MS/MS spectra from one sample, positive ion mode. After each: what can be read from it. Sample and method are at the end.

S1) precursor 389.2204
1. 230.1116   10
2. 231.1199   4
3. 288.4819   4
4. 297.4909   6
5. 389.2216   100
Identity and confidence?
Ion formula probably C23H30N2NaO2+. This scan alone may not settle the call. RT 319 s.

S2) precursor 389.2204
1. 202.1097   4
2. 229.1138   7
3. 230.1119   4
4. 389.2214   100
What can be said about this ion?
Ion formula probably C23H30N2NaO2+. This scan alone may not settle the call. RT 320 s.

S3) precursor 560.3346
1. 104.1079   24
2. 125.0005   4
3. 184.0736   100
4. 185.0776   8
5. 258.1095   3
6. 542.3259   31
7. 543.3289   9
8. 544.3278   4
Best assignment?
Likely the lipid LPC 20:4;O (C28H50NO8P, [M+H]+). Estimated probability 0.80. RT 324 s.
Annotated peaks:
- 542.3259: C28H49NO7P+ (H2O lost)
- 104.1079: C5H14NO+

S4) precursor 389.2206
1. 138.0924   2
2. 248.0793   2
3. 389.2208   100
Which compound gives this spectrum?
Ion formula probably C21H25N8+. This scan alone may not settle the call. RT 325 s.

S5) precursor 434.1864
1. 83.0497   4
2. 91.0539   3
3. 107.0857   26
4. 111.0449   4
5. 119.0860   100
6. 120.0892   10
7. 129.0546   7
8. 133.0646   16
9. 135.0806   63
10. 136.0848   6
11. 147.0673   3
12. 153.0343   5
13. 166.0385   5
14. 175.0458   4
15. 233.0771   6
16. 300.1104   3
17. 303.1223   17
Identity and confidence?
Fragments with one fitting formula: 119.0860 C9H11+, 107.0857 C8H11+. RT 344 s.

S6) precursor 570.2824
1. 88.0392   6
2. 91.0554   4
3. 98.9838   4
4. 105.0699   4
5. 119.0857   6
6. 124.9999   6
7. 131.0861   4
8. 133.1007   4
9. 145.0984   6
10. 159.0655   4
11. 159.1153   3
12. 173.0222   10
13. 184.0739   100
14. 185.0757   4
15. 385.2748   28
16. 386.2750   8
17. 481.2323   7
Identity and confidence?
Likely the lipid LPS 22:6 (C28H44NO9P, [M+H]+). Estimated probability 0.81. RT 369 s.
Annotated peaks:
- 385.2748: C25H37O3+ (C3H8NO6P lost)
- 173.0222: C3H10O6P+
- 131.0861: C10H11+
- 124.9999: C2H6O4P+
- 119.0857: C9H11+
- 98.9838: H4O4P+
- 88.0392: C3H6NO2+

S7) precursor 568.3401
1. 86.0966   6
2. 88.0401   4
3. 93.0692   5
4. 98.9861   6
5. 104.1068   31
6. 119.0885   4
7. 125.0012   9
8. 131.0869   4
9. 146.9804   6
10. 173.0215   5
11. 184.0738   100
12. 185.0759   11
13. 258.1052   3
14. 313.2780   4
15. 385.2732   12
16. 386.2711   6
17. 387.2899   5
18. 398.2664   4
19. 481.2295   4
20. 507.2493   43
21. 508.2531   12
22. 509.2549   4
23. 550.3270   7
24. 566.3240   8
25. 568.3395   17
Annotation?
Likely the lipid LPC 22:6 (C30H50NO7P, [M+H]+). Estimated probability 0.82. RT 375 s.
Annotated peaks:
- 568.3395: C30H51NO7P+ precursor
- 398.2664: C18H41NO6P+ (C12H10O lost)
- 387.2899: C25H39O3+ (C5H12NO4P lost)
- 386.2711: C24H36NO3+ (C6H15O4P lost)
- 385.2732: C18H42O6P+ (C12H9NO lost)
- 173.0215: C3H10O6P+
- 125.0012: C2H6O4P+
- 104.1068: C5H14NO+
- 88.0401: C3H6NO2+
- 86.0966: C5H12N+

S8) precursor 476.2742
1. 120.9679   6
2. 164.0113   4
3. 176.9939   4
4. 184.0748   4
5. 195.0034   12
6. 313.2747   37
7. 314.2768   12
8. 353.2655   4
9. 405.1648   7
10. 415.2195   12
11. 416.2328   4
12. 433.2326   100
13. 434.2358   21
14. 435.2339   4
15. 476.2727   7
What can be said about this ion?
Tentatively the lipid LPE 16:0 (C21H44NO7P, [M+Na]+). Estimated probability 0.60. RT 381 s.
Annotated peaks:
- 476.2727: C21H44NNaO7P+ precursor
- 433.2326: C19H39NaO7P+ (C2H5N lost)
- 313.2747: C19H37O3+ (C2H7NNaO4P lost)
- 195.0034: C3H9NaO6P+

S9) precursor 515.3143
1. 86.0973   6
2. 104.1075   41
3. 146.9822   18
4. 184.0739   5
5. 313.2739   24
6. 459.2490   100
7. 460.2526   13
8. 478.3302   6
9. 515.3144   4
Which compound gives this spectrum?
Fragments with one fitting formula: 104.1075 C5H14NO+, 86.0973 C5H12N+. Commonly read as 104.1075 (choline), though other structures fit. RT 385 s.

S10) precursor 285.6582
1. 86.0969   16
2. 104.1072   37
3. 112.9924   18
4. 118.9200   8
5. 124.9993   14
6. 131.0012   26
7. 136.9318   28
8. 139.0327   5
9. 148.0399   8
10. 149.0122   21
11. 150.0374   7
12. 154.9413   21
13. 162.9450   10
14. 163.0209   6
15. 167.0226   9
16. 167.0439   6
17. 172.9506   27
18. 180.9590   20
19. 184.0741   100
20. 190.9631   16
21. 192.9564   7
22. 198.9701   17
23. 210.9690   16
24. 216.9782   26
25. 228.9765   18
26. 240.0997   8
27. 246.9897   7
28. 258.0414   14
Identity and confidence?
Reads as inorganic or metal-containing ion. This scan alone may not settle the call. Estimated probability 0.78. RT 385 s.

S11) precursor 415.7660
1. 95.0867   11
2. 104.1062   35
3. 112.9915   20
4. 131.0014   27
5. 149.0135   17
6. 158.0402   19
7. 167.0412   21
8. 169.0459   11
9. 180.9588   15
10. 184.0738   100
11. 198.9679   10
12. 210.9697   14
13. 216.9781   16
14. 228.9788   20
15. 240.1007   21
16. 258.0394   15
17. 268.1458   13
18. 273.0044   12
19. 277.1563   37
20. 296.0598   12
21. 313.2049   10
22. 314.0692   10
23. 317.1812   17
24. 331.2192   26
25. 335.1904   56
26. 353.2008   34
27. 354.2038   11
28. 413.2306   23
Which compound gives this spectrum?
Fragments with one fitting formula: 95.0867 C7H11+. RT 388 s.

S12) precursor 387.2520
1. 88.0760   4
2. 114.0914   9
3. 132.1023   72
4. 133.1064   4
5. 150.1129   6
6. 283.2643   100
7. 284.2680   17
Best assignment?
Fragments with one fitting formula: 150.1129 C6H16NO3+, 132.1023 C6H14NO2+. RT 399 s.

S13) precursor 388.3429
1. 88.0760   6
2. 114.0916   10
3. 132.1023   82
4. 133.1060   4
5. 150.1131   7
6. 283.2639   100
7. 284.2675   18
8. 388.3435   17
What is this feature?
Likely 2-[bis(2-hydroxyethyl)amino]ethyl hexadecanoate, CCCCCCCCCCCCCCCC(=O)OCCN(CCO)CCO or a close isomer (C22H45NO4, [M+H]+). Estimated probability 0.71. RT 400 s.
Structure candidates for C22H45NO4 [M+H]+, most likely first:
- 0.71 2-[bis(2-hydroxyethyl)amino]ethyl hexadecanoate, CCCCCCCCCCCCCCCC(=O)OCCN(CCO)CCO
- 0.29 not listed
Annotated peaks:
- 388.3435: C22H46NO4+ precursor
- 283.2639: C18H35O2+ (C4H11NO2 lost)
- 150.1131: C6H16NO3+
- 132.1023: C6H14NO2+
- 114.0916: C6H12NO+
- 88.0760: C4H10NO+

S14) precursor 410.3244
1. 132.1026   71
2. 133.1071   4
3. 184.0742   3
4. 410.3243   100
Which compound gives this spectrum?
C22H45NNaO4+; most likely C22H45NO4 as [M+Na]+. No structure assigned. Estimated probability 0.73. RT 401 s.
Structure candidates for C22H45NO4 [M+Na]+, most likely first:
- 0.46 2-[bis(2-hydroxyethyl)amino]ethyl hexadecanoate, CCCCCCCCCCCCCCCC(=O)OCCN(CCO)CCO
- 0.54 not listed
Annotated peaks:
- 410.3243: C22H45NNaO4+ precursor
- 132.1026: C6H14NO2+

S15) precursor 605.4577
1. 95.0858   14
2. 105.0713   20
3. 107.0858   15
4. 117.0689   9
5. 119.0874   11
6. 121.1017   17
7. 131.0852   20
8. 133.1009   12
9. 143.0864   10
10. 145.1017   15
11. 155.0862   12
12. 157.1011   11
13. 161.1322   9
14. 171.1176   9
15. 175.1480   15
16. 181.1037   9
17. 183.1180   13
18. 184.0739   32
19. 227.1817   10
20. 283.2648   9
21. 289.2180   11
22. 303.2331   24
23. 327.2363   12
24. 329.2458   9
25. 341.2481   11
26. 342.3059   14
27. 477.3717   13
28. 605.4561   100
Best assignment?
Possibly a dimer of the ion at 303.2331. Fragments with one fitting formula: 171.1176 C13H15+, 157.1011 C12H13+, 155.0862 C12H11+, 145.1017 C11H13+, 143.0864 C11H11+, 133.1009 C10H13+, 121.1017 C9H13+, 107.0858 C8H11+, 95.0858 C7H11+. RT 403 s.

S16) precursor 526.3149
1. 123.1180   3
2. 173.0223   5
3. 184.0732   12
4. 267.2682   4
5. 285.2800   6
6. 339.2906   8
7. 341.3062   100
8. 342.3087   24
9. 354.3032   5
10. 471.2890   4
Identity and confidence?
Tentatively the lipid LPS 18:0 (C24H48NO9P, [M+H]+). Estimated probability 0.59. RT 407 s.
Annotated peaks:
- 354.3032: C21H40NO3+ (C3H9O6P lost)
- 341.3062: C21H41O3+ (C3H8NO6P lost)
- 339.2906: C21H39O3+ (C3H10NO6P lost)
- 285.2800: C18H37O2+
- 173.0223: C3H10O6P+

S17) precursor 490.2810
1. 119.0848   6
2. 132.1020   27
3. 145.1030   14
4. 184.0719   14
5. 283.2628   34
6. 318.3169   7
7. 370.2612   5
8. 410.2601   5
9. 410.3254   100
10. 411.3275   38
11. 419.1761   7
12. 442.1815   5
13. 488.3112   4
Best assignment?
C22H45NNaO7S+; most likely C22H45NO7S as [M+Na]+. No structure assigned. Estimated probability 0.81. RT 414 s.
Structure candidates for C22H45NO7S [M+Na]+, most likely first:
- 0.20 CCCCCCCCCCCCCCCC(=O)OCCN(CCO)CCOS(=O)(=O)O (in silico)
- 0.80 not listed
Annotated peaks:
- 410.3254: C22H45NNaO4+ (SO3 lost)
- 410.2601: C19H40NO6S+ (C3H5NaO lost)
- 370.2612: C20H36NO5+ (C2H9NaO2S lost)
- 132.1020: C6H14NO2+

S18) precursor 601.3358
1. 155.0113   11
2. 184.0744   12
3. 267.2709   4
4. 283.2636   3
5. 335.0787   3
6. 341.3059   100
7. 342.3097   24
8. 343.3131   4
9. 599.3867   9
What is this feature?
Likely the lipid LPI 18:0 (C27H53O12P, [M+H]+). Estimated probability 0.76. RT 414 s.
Annotated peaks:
- 341.3059: C21H41O3+
- 155.0113: C3H8O5P+

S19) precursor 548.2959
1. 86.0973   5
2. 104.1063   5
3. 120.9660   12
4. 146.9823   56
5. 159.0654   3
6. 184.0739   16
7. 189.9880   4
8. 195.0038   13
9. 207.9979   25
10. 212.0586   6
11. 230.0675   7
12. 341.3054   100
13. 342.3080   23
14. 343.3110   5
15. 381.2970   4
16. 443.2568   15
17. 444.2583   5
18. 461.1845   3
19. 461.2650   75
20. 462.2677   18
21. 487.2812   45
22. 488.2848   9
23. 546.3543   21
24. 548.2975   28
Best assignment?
Tentatively the lipid LPS 18:0 (C24H48NO9P, [M+Na]+). Estimated probability 0.65. RT 415 s.
Annotated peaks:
- 548.2975: C24H48NNaO9P+ precursor
- 487.2812: C23H45NaO7P+ (CH3NO2 lost)
- 461.2650: C21H43NaO7P+ (C3H5NO2 lost)
- 341.3054: C21H41O3+
- 230.0675: C9H12NO6+
- 195.0038: C3H9NaO6P+
- 189.9880: C3H6NNaO5P+
- 146.9823: C2H5NaO4P+
- 86.0973: C5H12N+

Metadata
Organism or sample type: Mus musculus
Acquired on: impact
Study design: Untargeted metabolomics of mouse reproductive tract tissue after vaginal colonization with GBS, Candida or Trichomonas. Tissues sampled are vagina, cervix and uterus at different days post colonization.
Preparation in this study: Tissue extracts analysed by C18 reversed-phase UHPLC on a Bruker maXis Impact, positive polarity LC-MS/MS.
Sample metadata: material: uterus; treatment: Trichomonas colonization; method: C18 RP-UHPLC positive maXis Impact
Tags: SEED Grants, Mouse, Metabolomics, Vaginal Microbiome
